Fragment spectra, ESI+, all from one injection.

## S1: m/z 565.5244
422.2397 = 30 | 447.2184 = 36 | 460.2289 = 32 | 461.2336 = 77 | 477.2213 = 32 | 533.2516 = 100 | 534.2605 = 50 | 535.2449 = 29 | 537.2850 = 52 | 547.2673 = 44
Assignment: Tentative composition C36H69O4+. This scan alone may not settle the call. Retention 9.1 min.

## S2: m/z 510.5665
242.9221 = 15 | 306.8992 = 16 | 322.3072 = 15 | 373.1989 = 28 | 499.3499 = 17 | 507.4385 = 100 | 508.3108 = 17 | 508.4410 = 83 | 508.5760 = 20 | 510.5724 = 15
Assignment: Tentative composition C34H72NO+. This scan alone may not settle the call. Retention 9.9 min.

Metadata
Source: Cyanobacteria
MS platform: maXis
Preparation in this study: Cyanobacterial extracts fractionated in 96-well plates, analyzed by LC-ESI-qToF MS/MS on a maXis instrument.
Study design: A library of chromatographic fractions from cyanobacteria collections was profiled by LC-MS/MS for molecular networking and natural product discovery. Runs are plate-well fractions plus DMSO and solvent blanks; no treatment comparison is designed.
Method: LC-ESI-qToF MS/MS, maXis
Study: Cyanobacteria
